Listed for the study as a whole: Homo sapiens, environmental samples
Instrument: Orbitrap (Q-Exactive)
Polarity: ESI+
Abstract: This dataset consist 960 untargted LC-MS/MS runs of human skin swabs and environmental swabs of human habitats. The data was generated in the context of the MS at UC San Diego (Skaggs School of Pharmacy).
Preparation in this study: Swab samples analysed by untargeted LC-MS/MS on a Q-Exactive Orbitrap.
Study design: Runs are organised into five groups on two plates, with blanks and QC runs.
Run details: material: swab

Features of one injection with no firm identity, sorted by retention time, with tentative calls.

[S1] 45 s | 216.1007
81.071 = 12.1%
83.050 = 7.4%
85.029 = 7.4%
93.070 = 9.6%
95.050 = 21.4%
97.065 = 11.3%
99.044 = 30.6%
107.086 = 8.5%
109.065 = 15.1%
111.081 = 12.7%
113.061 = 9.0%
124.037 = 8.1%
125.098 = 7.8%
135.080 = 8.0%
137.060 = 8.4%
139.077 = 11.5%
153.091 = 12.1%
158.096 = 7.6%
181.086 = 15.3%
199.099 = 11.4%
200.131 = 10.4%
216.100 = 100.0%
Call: Small ions: 158.096 C11H12N+, 153.091 C9H13O2+, 111.081 C7H11O+, 109.065 C7H9O+, 107.086 C8H11+, 99.044 C5H7O2+, 97.065 C6H9O+, 95.050 C6H7O+, 93.070 C7H9+, 85.029 C4H5O2+, 83.050 C5H7O+, 81.071 C6H9+.

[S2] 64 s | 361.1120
85.030 = 13.3%
95.050 = 15.5% [C6H7O+]
102.092 = 23.8%
114.093 = 6.3%
119.083 = 6.1%
123.044 = 37.8% [C7H7O2+]
127.040 = 7.4%
140.047 = 85.8% [C7H8O3+•]
141.052 = 8.8%
145.050 = 9.9% [C6H9O4+]
155.070 = 86.4% [C8H11O3+]
156.076 = 6.6%
163.041 = 7.0%
165.057 = 7.8%
167.073 = 6.8%
181.049 = 36.7% [C9H9O4+]
193.050 = 19.3% [C10H9O4+]
199.060 = 100.0% [C9H11O5+]
200.063 = 12.8%
230.107 = 39.3%
261.130 = 14.1%
303.141 = 11.2%
Call: Ion formula probably C15H21O10+.

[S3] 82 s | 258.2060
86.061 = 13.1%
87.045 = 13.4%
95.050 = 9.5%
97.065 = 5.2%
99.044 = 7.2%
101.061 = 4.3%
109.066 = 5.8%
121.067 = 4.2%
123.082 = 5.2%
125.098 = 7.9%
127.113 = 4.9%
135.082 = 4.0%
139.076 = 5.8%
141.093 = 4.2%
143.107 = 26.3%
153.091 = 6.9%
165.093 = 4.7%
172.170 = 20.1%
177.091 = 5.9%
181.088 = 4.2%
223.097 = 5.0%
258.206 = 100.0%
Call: Ion formula probably C14H28NO3+.

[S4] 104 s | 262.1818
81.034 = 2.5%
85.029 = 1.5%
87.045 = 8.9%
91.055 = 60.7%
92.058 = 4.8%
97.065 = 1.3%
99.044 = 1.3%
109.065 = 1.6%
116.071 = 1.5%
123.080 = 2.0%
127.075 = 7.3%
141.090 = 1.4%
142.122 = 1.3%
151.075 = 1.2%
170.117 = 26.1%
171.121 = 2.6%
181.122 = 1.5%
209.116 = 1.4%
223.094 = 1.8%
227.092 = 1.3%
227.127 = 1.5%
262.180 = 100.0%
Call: Small ions: 170.117 C9H16NO2+, 127.075 C7H11O2+, 91.055 C7H7+, 87.045 C4H7O2+. Commonly read as 91.055 (benzyl or tropylium), though other structures fit.

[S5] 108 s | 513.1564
139.041 = 2.9%
140.068 = 13.2%
167.073 = 1.8%
169.050 = 1.3% [C8H9O4+]
185.042 = 3.7% [C6H10NaO5+]
185.080 = 3.7% [C9H13O4+]
206.058 = 6.0% [C11H10O4+•]
207.063 = 4.6% [C9H12NaO4+]
229.155 = 4.4%
251.128 = 1.3% [C14H19O4+]
267.084 = 3.5% [C11H16NaO6+]
269.067 = 1.5%
283.155 = 1.4%
297.136 = 1.6%
329.083 = 11.1% [C12H18NaO9+]
330.093 = 1.4%
353.105 = 2.0% [C11H22NaO11+]
369.115 = 5.6% [C15H22NaO9+]
451.158 = 11.6% [C20H28NaO10+]
452.160 = 2.6%
453.135 = 6.7% [C19H26NaO11+]
513.157 = 100.0% [C21H30NaO13+ (precursor)]
Call: Ion C21H30NaO13+, likely [M+Na]+ of C21H30O13; structure open.
Structure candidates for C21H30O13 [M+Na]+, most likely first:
- 15% COc1cc(CO)cc(OC)c1OC1OC(COC(=O)CC(C)(O)CC(=O)O)C(O)C(O)C1O (in silico)
- 6% COc1cc(OC2OC(COC(=O)CC(C)(O)CC(=O)O)C(O)C(O)C2O)cc(OC)c1OC (in silico)
- 79% not listed

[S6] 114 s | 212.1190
91.055 = 100.0% [C7H7+]
92.058 = 7.3%
93.070 = 6.4% [C7H9+]
95.050 = 15.3%
99.044 = 55.1%
100.048 = 6.6%
107.086 = 4.6% [C8H11+]
109.065 = 13.5%
111.081 = 3.5%
120.058 = 18.6% [C5H11ClN+]
122.055 = 3.5%
130.123 = 4.1%
133.101 = 5.7% [C10H13+]
135.080 = 19.3%
136.084 = 4.1%
151.112 = 5.6%
153.091 = 10.3%
167.070 = 5.7%
169.122 = 13.8%
170.126 = 3.9%
195.101 = 5.2%
212.120 = 64.2% [C12H19ClN+ (precursor)]
Call: Ion formula probably C12H19ClN+. Likely class: Benzene and substituted derivatives.
Structure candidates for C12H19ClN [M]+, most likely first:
- 18% C[N+](C)(CCCCl)Cc1ccccc1 (in silico)
- 5% benzyl-(2-chloroethyl)-ethyl-methylazanium, CC[N+](C)(CCCl)Cc1ccccc1
- 77% not listed

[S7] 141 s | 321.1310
91.055 = 19.1% [C7H7+]
95.049 = 22.9% [C6H7O+]
99.044 = 28.0% [C5H7O2+]
107.049 = 21.7% [C7H7O+]
109.065 = 22.0% [C7H9O+]
111.081 = 17.4% [C7H11O+]
117.070 = 20.4% [C9H9+]
123.080 = 21.5%
125.098 = 18.7%
135.080 = 19.4%
137.060 = 32.0% [C8H9O2+]
175.075 = 32.3% [C11H11O2+]
181.049 = 78.3% [C9H9O4+]
189.091 = 23.4% [C12H13O2+]
190.099 = 25.8% [C12H14O2+•]
201.091 = 19.3% [C13H13O2+]
241.086 = 66.9%
251.125 = 32.0% [C12H20NaO4+]
269.081 = 31.7%
297.148 = 72.0%
305.141 = 26.6%
307.138 = 100.0%
Call: Ion formula probably C15H22NaO6+. This ion alone may not settle the call.

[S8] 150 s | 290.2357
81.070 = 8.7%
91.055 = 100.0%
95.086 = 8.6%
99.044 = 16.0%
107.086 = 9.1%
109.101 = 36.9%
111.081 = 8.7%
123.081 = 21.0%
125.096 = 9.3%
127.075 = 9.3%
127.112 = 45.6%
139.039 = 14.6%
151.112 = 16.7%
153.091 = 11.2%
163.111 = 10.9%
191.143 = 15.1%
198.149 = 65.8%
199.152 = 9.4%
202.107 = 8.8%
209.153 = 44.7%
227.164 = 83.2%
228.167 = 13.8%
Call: Small ions: 81.070 C6H9+.

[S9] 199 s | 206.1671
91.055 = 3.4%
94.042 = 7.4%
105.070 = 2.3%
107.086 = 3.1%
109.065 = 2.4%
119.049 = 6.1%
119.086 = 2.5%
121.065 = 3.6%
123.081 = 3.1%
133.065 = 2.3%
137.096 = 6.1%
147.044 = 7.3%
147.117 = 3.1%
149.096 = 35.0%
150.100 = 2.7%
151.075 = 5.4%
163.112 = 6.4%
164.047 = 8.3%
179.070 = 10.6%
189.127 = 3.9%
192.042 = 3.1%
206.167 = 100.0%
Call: Small ions: 163.112 C11H15O+, 147.117 C11H15+, 137.096 C9H13O+, 119.086 C9H11+, 107.086 C8H11+, 105.070 C8H9+, 91.055 C7H7+.

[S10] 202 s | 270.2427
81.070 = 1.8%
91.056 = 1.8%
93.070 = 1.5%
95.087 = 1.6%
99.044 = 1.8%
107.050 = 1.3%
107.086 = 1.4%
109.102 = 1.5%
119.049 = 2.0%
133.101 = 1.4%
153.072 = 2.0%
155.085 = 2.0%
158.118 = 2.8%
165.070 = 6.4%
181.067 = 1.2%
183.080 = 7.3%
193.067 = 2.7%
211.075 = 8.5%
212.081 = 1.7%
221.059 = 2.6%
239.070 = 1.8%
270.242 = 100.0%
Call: Ion formula probably C16H32NO2+. The call may need more than this one scan.

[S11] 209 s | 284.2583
81.070 = 4.7% [C6H9+]
85.029 = 4.7% [C4H5O2+]
93.070 = 2.9% [C7H9+]
95.086 = 3.2% [C7H11+]
97.065 = 3.9% [C6H9O+]
99.044 = 2.4% [C5H7O2+]
99.081 = 2.3% [C6H11O+]
107.086 = 2.4% [C8H11+]
109.065 = 3.0% [C7H9O+]
121.101 = 2.7%
125.096 = 2.1%
127.075 = 16.6% [C7H11O2+]
158.190 = 3.6% [C10H24N+]
163.112 = 2.8%
172.133 = 4.5% [C9H18NO2+]
181.122 = 3.2%
207.138 = 2.3%
249.184 = 3.6%
253.086 = 5.2%
267.163 = 2.4%
267.200 = 3.0%
284.258 = 100.0% [C17H34NO2+ (precursor)]
Call: Ion C17H34NO2+, likely [M+H]+ of C17H33NO2; structure open.

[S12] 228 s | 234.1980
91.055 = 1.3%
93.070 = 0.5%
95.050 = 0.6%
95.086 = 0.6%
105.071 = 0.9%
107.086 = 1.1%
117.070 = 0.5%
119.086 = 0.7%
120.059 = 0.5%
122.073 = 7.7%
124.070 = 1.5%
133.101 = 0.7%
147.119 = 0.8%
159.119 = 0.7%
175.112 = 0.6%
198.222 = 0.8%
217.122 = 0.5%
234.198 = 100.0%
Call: Small ions: 133.101 C10H13+, 119.086 C9H11+, 117.070 C9H9+, 107.086 C8H11+, 95.086 C7H11+, 93.070 C7H9+, 91.055 C7H7+. Commonly read as 91.055 (benzyl or tropylium), though other structures fit.

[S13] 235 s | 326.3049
81.070 = 8.4% [C6H9+]
85.065 = 6.2% [C5H9O+]
87.045 = 17.8% [C4H7O2+]
93.070 = 8.9% [C7H9+]
95.086 = 9.9% [C7H11+]
99.044 = 23.0% [C5H7O2+]
99.081 = 7.0% [C6H11O+]
107.086 = 8.9% [C8H11+]
109.101 = 11.7% [C8H13+]
125.096 = 8.3%
127.112 = 29.2% [C8H15O+]
137.060 = 8.9%
151.112 = 15.1% [C10H15O+]
153.091 = 8.0% [C9H13O2+]
155.143 = 61.7% [C10H19O+]
156.146 = 6.5%
167.107 = 5.6% [C10H15O2+]
169.122 = 10.3% [C10H17O2+]
172.169 = 9.7% [C10H22NO+]
195.101 = 6.0%
291.195 = 7.5%
326.305 = 100.0% [C20H40NO2+ (precursor)]
Call: Ion formula probably C20H40NO2+.

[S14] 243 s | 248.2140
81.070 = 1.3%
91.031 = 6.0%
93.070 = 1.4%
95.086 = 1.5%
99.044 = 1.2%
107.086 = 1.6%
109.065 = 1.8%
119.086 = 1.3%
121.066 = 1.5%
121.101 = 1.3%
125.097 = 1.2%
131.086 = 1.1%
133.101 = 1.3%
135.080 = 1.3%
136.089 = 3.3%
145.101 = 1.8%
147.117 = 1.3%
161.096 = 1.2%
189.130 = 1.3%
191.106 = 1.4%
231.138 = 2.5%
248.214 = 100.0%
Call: Small ions: 147.117 C11H15+, 133.101 C10H13+, 131.086 C10H11+, 119.086 C9H11+, 107.086 C8H11+, 95.086 C7H11+, 93.070 C7H9+, 81.070 C6H9+.

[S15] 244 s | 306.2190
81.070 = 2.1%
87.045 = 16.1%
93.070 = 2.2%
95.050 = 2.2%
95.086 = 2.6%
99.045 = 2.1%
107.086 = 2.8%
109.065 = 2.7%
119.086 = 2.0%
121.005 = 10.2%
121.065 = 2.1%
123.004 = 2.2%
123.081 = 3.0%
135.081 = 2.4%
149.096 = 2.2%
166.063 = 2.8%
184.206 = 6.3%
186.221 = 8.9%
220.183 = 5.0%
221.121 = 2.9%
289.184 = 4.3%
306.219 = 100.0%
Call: Small ions: 121.065 C8H9O+, 119.086 C9H11+, 109.065 C7H9O+, 107.086 C8H11+, 99.045 C5H7O2+, 95.086 C7H11+, 95.050 C6H7O+, 93.070 C7H9+, 87.045 C4H7O2+, 81.070 C6H9+.

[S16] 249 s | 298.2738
81.070 = 2.0% [C6H9+]
83.086 = 1.6% [C6H11+]
93.070 = 1.3% [C7H9+]
95.050 = 1.1% [C6H7O+]
95.086 = 2.3% [C7H11+]
97.065 = 1.5% [C6H9O+]
99.044 = 1.7% [C5H7O2+]
99.081 = 1.6% [C6H11O+]
107.049 = 25.1% [C7H7O+]
107.086 = 1.4% [C8H11+]
108.053 = 11.8%
109.065 = 2.0% [C7H9O+]
109.101 = 1.4% [C8H13+]
111.081 = 2.4% [C7H11O+]
121.101 = 1.3%
123.080 = 1.1%
125.096 = 1.9%
133.065 = 3.4%
133.101 = 1.2% [C10H13+]
134.068 = 2.3%
158.117 = 3.4% [C8H16NO2+]
298.274 = 100.0% [C18H36NO2+ (precursor)]
Call: Ion formula probably C18H36NO2+.

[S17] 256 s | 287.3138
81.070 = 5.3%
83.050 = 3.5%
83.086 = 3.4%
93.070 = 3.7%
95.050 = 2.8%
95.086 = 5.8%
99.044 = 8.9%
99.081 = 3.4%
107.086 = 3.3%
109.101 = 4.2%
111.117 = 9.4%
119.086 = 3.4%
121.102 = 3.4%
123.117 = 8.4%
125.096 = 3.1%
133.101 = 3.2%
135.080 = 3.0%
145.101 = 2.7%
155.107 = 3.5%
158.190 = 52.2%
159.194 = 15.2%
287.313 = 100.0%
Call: Ion formula probably C18H40NO+. The selected precursor is its M+1 isotope peak.

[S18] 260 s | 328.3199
81.070 = 9.0% [C6H9+]
83.086 = 4.9% [C6H11+]
85.065 = 17.6% [C5H9O+]
93.070 = 5.4% [C7H9+]
95.086 = 10.9% [C7H11+]
99.044 = 8.1% [C5H7O2+]
99.081 = 4.3% [C6H11O+]
107.086 = 6.8% [C8H11+]
109.065 = 5.6% [C7H9O+]
109.101 = 6.1% [C8H13+]
121.101 = 8.0%
123.080 = 6.3%
125.096 = 6.3%
127.112 = 41.1% [C8H15O+]
128.115 = 5.2%
135.117 = 4.6% [C10H15+]
155.143 = 30.5% [C10H19O+]
156.147 = 5.9%
177.164 = 23.5% [C13H21+]
186.222 = 5.5% [C12H28N+]
202.216 = 4.6% [C12H28NO+]
328.320 = 100.0% [C20H42NO2+ (precursor)]
Call: Ion formula C20H42NO2+; adduct and structure open. A better scan would help confirm this.

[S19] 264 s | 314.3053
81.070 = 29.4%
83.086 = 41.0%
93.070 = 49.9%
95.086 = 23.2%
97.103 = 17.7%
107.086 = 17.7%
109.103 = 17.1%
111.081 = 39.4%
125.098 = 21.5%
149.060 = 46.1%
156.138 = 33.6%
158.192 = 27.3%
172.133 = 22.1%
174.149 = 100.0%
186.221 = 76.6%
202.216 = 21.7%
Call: Ranked ion formulas (unconfirmed): C19H40NO2+ (score 0.88, explains 80%). The first would be C19H39NO2 as [M+H]+. If C19H40NO2+: assigned ions: 202.216 C12H28NO+, 186.221 C12H28N+, 174.149 C9H20NO2+, 172.133 C9H18NO2+, 156.138 C9H18NO+, 111.081 C7H11O+, 107.086 C8H11+, 95.086 C7H11+, 93.070 C7H9+, 83.086 C6H11+, 81.070 C6H9+.

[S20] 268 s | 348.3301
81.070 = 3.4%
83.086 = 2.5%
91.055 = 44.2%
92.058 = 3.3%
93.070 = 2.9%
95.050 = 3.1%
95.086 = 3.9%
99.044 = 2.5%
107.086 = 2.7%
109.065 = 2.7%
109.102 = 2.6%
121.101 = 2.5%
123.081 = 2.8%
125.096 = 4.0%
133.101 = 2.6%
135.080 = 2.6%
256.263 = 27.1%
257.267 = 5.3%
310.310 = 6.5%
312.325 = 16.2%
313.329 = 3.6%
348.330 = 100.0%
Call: Small ions: 133.101 C10H13+, 109.102 C8H13+, 109.065 C7H9O+, 107.086 C8H11+, 99.044 C5H7O2+, 95.086 C7H11+, 95.050 C6H7O+, 93.070 C7H9+, 91.055 C7H7+, 83.086 C6H11+, 81.070 C6H9+. Commonly read as 91.055 (benzyl or tropylium), though other structures fit.

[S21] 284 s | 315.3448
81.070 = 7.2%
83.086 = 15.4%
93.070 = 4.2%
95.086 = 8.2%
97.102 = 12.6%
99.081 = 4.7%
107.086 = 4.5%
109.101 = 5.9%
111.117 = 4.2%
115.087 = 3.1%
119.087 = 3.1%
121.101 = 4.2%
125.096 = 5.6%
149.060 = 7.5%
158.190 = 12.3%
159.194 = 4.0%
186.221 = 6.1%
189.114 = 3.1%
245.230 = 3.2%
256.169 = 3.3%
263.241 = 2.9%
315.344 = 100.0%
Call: Small ions: 115.087 C5H11N2O+, 111.117 C8H15+, 109.101 C8H13+, 107.086 C8H11+, 99.081 C6H11O+, 97.102 C7H13+, 95.086 C7H11+, 93.070 C7H9+, 83.086 C6H11+, 81.070 C6H9+.

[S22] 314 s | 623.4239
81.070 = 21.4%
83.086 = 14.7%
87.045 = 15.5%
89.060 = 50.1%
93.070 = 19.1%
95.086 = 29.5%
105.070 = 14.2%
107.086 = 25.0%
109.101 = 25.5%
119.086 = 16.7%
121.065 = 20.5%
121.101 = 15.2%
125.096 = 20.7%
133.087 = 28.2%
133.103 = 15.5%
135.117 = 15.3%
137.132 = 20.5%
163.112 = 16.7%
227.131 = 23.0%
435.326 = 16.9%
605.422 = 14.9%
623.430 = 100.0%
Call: Small ions: 163.112 C11H15O+, 137.132 C10H17+, 135.117 C10H15+, 121.065 C8H9O+, 119.086 C9H11+, 109.101 C8H13+, 107.086 C8H11+, 105.070 C8H9+, 95.086 C7H11+, 93.070 C7H9+, 89.060 C4H9O2+, 87.045 C4H7O2+, 83.086 C6H11+, 81.070 C6H9+. Commonly read as 89.060 (polyethylene glycol unit), though other structures fit.
